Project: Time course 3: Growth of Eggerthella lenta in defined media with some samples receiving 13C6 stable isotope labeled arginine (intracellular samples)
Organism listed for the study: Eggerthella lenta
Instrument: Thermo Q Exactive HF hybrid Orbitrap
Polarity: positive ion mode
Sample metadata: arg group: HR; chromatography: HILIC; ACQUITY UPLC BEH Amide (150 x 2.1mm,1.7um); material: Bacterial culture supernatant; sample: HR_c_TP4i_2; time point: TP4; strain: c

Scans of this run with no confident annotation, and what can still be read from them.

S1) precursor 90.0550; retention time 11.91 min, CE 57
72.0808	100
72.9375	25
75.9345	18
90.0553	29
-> Tentative composition C3H8NO2+. Much of the strong signal is not assigned to this ion.

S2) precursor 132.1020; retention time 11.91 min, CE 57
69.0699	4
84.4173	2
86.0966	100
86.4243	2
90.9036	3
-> Likely formula C6H13NO2 ([M+H]+, ion C6H14NO2+). Likely class: Carboxylic acids and derivatives. Confidence 0.77.
Possible structures for C6H13NO2 [M+H]+ (probability): Leucine, CC(C)CC(N)C(=O)O: 0.32 | Isoleucine, CCC(C)C(N)C(=O)O: 0.10 | Norleucine, CCCCC(N)C(=O)O: 0.03 | something else: 0.55
Fragment ions: 86.0966 C5H12N+ loss of CH2O2 | 69.0699 C5H9+ loss of CH5NO2

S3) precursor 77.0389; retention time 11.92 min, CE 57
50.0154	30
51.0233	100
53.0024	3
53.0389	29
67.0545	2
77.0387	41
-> Composition C6H5+; not identified further. May be an in-source fragment. Confidence 0.91.
Fragment ions: 77.0387 precursor | 51.0233 C4H3+ loss of C2H2 | 50.0154 C4H2+•

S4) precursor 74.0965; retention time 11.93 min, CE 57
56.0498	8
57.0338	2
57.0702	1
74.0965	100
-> Tentative composition C4H12N+.

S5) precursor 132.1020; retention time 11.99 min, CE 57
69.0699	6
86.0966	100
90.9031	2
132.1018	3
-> Likely formula C6H13NO2 ([M+H]+, ion C6H14NO2+). Likely class: Carboxylic acids and derivatives. Confidence 0.89.
Possible structures for C6H13NO2 [M+H]+ (probability): Norleucine, CCCCC(N)C(=O)O: 0.30 | Leucine, CC(C)CC(N)C(=O)O: 0.09 | something else: 0.61
Fragment ions: 132.1018 precursor | 86.0966 C5H12N+ loss of CH2O2 | 69.0699 C5H9+ loss of CH5NO2

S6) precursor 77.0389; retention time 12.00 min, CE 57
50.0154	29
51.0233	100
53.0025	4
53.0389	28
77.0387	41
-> Tentative composition C6H5+. May be an in-source fragment. Confidence 0.67.
Fragment ions: 77.0387 precursor | 51.0233 C4H3+ loss of C2H2 | 50.0154 C4H2+•
